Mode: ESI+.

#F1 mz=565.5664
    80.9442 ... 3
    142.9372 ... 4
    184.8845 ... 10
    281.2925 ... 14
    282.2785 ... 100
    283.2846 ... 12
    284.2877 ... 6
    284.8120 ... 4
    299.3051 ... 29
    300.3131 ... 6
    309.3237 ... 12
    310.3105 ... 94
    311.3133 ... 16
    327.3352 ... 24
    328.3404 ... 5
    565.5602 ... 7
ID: Likely N-[2-(hexadecanoylamino)ethyl]octadecanamide, CCCCCCCCCCCCCCCCCC(=O)NCCNC(=O)CCCCCCCCCCCCCCC or a close isomer (C36H72N2O2, [M+H]+). Class: Fatty Acyls. Retention time: 9.4 min.
Peak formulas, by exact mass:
  m/z 281.2925 C18H37N2+
  m/z 282.2785 C18H36NO+
  m/z 299.3051 C18H39N2O+
  m/z 309.3237 C20H41N2+
  m/z 310.3105 C20H40NO+
  m/z 327.3352 C20H43N2O+
  m/z 565.5602 C36H73N2O2+ precursor
Possible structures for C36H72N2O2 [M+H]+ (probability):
  N-[2-(hexadecanoylamino)ethyl]octadecanamide, CCCCCCCCCCCCCCCCCC(=O)NCCNC(=O)CCCCCCCCCCCCCCC: 73%
  none of these: 27%

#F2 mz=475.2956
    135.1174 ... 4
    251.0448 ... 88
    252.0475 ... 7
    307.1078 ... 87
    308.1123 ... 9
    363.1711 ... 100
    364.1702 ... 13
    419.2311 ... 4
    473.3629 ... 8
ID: Tentatively bis(2,4-ditert-butylphenyl) hydrogen phosphate, CC(C)(C)c1ccc(OP(=O)(O)Oc2ccc(C(C)(C)C)cc2C(C)(C)C)c(C(C)(C)C)c1 (C28H43O4P, [M+H]+). Class: Organic phosphoric acids and derivatives. Retention time: 7.8 min.
Peak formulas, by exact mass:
  m/z 307.1078 C16H20O4P+ (loss of C12H24)
  m/z 363.1711 C20H28O4P+ (loss of C8H16)
Possible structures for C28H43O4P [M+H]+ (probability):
  bis(2,4-ditert-butylphenyl) hydrogen phosphate, CC(C)(C)c1ccc(OP(=O)(O)Oc2ccc(C(C)(C)C)cc2C(C)(C)C)c(C(C)(C)C)c1: 58%
  none of these: 42%

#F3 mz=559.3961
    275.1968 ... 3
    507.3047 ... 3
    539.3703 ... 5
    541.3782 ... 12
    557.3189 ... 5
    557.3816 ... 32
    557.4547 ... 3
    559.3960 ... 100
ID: Best ion formula, uncertain: C32H56NaO6+. This scan alone may not settle the call. Retention time: 7.3 min.

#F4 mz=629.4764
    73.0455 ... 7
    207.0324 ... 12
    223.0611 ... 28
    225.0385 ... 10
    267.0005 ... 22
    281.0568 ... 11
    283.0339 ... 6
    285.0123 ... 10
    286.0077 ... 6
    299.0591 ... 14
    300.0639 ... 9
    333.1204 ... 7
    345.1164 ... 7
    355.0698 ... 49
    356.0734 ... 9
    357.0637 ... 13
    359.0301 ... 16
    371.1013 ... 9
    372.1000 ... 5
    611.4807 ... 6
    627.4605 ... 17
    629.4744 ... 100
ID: Reads as siloxane background ion. Retention time: 8.8 min.

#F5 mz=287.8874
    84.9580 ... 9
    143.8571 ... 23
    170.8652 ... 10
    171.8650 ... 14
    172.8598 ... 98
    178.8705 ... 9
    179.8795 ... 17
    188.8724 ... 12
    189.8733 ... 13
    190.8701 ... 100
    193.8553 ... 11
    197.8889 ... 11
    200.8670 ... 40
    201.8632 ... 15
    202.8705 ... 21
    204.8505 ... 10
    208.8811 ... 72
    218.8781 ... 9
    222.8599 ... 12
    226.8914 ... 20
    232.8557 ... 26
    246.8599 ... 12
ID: Reads as inorganic or metal-containing ion. Retention time: 12.4 min.

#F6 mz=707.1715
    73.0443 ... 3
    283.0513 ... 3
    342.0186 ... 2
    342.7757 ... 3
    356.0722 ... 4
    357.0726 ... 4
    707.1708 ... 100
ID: Reads as siloxane background ion. This scan alone may not settle the call. Retention time: 9.3 min.

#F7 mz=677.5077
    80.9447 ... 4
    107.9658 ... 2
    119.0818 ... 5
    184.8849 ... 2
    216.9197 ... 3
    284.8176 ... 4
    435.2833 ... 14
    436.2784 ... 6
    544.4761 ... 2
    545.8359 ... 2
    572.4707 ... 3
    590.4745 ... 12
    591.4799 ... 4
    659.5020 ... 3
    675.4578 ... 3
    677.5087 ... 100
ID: [M+Na]+ of C37H70N2O7; a weak lead is CC(C)CCCCCCCCCCCC(=O)OC(CCCCCCCCCCCC(C)C)CC(=O)NCC(=O)NC(CO)C(=O)O or something close to it. This scan alone may not settle the call. Retention time: 10.0 min.
Peak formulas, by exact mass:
  m/z 435.2833 C22H40N2NaO5+
  m/z 677.5087 C37H70N2NaO7+ precursor
Possible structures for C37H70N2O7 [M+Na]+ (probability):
  CC(C)CCCCCCCCCCCC(=O)OC(CCCCCCCCCCCC(C)C)CC(=O)NCC(=O)NC(CO)C(=O)O: 58%
  none of these: 42%

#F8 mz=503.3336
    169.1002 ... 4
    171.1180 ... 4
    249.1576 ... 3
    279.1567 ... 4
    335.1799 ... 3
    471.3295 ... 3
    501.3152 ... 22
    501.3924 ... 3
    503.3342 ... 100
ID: Best ion formula, uncertain: C28H48NaO6+. This scan alone may not settle the call. Retention time: 7.1 min.

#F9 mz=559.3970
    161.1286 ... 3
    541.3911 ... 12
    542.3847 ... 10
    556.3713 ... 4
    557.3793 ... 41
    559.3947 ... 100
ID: Best ion formula, uncertain: C32H56NaO6+. This scan alone may not settle the call. Retention time: 7.4 min.

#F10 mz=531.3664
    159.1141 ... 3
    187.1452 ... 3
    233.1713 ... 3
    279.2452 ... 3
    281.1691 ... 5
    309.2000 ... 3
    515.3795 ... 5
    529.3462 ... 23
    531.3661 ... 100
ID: Best ion formula, uncertain: C30H52NaO6+. This scan alone may not settle the call. Retention time: 7.5 min.

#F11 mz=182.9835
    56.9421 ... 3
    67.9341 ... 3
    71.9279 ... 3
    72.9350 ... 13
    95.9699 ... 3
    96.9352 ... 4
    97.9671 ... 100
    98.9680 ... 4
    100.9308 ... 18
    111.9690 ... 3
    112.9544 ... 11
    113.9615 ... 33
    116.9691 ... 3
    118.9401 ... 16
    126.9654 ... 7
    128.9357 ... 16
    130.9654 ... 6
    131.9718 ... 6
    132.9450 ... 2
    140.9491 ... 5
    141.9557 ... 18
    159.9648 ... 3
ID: Reads as inorganic or metal-containing ion. Retention time: 12.4 min.

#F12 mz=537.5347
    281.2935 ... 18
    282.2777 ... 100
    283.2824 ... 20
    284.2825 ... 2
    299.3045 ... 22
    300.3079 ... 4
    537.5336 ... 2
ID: [M+H]+ of C34H68N2O2; a weak lead is N-[2-(hexadecanoylamino)ethyl]hexadecanamide, CCCCCCCCCCCCCCCC(=O)NCCNC(=O)CCCCCCCCCCCCCCC or something close to it. Class: Fatty Acyls. Retention time: 11.3 min.
Peak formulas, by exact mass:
  m/z 281.2935 C18H37N2+
  m/z 282.2777 C18H36NO+
  m/z 299.3045 C18H39N2O+
  m/z 537.5336 C34H69N2O2+ precursor
Possible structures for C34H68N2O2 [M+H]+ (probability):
  N-[2-(hexadecanoylamino)ethyl]hexadecanamide, CCCCCCCCCCCCCCCC(=O)NCCNC(=O)CCCCCCCCCCCCCCC: 68%
  none of these: 32%

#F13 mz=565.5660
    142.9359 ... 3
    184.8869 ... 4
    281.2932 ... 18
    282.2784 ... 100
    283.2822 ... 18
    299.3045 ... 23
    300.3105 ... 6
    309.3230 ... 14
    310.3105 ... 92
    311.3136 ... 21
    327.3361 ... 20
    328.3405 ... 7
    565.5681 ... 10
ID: Likely N-[2-(hexadecanoylamino)ethyl]octadecanamide, CCCCCCCCCCCCCCCCCC(=O)NCCNC(=O)CCCCCCCCCCCCCCC or a close isomer (C36H72N2O2, [M+H]+). Class: Fatty Acyls. Retention time: 9.4 min.
Peak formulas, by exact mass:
  m/z 281.2932 C18H37N2+
  m/z 282.2784 C18H36NO+
  m/z 299.3045 C18H39N2O+
  m/z 309.3230 C20H41N2+
  m/z 310.3105 C20H40NO+
  m/z 327.3361 C20H43N2O+
  m/z 565.5681 C36H73N2O2+ precursor
Possible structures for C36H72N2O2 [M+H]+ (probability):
  N-[2-(hexadecanoylamino)ethyl]octadecanamide, CCCCCCCCCCCCCCCCCC(=O)NCCNC(=O)CCCCCCCCCCCCCCC: 73%
  none of these: 27%

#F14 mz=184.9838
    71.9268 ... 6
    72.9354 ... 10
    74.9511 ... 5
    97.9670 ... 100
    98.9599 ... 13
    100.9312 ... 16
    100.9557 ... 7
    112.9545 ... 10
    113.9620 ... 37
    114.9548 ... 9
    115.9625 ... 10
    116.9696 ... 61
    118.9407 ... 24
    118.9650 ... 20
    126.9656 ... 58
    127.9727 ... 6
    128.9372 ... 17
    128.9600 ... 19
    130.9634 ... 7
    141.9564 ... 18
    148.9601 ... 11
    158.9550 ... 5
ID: Reads as inorganic or metal-containing ion. Retention time: 12.3 min.

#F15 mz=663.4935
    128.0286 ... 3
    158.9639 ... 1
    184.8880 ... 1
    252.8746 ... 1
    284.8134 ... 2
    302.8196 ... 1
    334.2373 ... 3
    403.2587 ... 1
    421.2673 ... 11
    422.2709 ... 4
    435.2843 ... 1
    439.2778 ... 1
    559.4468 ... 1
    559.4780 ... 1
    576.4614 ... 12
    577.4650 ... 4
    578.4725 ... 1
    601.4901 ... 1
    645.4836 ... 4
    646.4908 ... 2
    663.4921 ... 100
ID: [M+Na]+ of C36H68N2O7; a weak lead is Topostin D (D640), CCCCCCCCCCCCCC(CC(=O)NCC(=O)NC(CO)C(=O)O)OC(=O)CCCCCCCCCCCC(C)C or something close to it. Class: Carboxylic acids and derivatives. Retention time: 9.8 min.
Peak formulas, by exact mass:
  m/z 403.2587 C19H40NaO7+
  m/z 421.2673 C21H38N2NaO5+
  m/z 576.4614 C35H62NO5+ (loss of CH6NNaO2)
  m/z 601.4901 C35H66N2NaO4+ (loss of CH2O3)
  m/z 663.4921 C36H68N2NaO7+ precursor
Possible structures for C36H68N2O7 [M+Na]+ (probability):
  CC(C)CCCCCCCCCCCC(=O)OC(CCCCCCCCCCC(C)C)CC(=O)NCC(=O)NC(CO)C(=O)O: 30%
  Topostin D (D640), CCCCCCCCCCCCCC(CC(=O)NCC(=O)NC(CO)C(=O)O)OC(=O)CCCCCCCCCCCC(C)C: 11%
  NAGlySer 15:0/16:0, CCCCCCCCCCCCCCC(=O)OC(CCCCCCCC)CCCCCCC(=O)NCC(=O)NC(CO)C(=O)O: 4%
  CC(C)CCCCCCCCCCCC(CC(=O)NCC(=O)NC(CO)C(=O)O)OC(=O)CCCCCCCCCCC(C)C (in silico): 3%
  none of these: 52%

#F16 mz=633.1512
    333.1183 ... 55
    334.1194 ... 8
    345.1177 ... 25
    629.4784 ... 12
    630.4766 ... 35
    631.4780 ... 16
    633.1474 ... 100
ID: Reads as siloxane background ion. This scan alone may not settle the call. Retention time: 8.8 min.

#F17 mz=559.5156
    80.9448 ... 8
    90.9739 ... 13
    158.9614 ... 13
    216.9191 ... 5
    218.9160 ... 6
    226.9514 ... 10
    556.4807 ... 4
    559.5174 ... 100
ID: Reads as inorganic or metal-containing ion. Retention time: 10.8 min.

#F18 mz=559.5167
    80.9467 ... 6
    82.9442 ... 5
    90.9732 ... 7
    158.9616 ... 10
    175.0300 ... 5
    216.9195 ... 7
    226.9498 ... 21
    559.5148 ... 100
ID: Reads as inorganic or metal-containing ion. Retention time: 10.8 min.

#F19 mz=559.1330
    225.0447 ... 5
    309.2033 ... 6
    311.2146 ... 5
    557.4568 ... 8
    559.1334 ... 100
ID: Reads as siloxane background ion. This scan alone may not settle the call. Retention time: 8.3 min.

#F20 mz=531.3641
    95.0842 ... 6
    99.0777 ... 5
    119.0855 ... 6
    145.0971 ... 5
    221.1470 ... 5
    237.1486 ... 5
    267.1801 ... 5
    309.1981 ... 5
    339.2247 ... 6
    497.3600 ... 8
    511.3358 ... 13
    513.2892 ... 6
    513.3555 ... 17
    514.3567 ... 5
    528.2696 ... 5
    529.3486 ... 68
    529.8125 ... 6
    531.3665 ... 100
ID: Best ion formula, uncertain: C30H52NaO6+. Retention time: 6.9 min.

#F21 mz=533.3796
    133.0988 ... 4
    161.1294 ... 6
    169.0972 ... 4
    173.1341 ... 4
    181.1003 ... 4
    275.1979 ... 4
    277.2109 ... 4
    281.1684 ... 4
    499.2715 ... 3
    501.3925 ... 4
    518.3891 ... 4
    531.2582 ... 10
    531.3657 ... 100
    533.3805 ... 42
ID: Best ion formula, uncertain: C30H54NaO6+. This scan alone may not settle the call. Retention time: 7.6 min.

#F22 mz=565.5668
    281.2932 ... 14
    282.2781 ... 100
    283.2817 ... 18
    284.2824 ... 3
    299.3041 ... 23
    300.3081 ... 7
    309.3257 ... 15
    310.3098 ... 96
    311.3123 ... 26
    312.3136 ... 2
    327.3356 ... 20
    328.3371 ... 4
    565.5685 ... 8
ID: Likely N-[2-(hexadecanoylamino)ethyl]octadecanamide, CCCCCCCCCCCCCCCCCC(=O)NCCNC(=O)CCCCCCCCCCCCCCC or a close isomer (C36H72N2O2, [M+H]+). Class: Fatty Acyls. Retention time: 9.5 min.
Peak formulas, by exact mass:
  m/z 281.2932 C18H37N2+
  m/z 282.2781 C18H36NO+
  m/z 299.3041 C18H39N2O+
  m/z 309.3257 C20H41N2+
  m/z 310.3098 C20H40NO+
  m/z 327.3356 C20H43N2O+
Possible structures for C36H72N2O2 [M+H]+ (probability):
  N-[2-(hexadecanoylamino)ethyl]octadecanamide, CCCCCCCCCCCCCCCCCC(=O)NCCNC(=O)CCCCCCCCCCCCCCC: 73%
  none of these: 27%

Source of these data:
Source: Homo sapiens
MS platform: maXis
Preparation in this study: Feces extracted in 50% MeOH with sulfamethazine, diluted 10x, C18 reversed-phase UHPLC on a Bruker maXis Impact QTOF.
Method: C18 RP-UHPLC, Bruker maXis Impact
Material: feces
Treatment: no buffer
Extract: 50% methanol
Clinical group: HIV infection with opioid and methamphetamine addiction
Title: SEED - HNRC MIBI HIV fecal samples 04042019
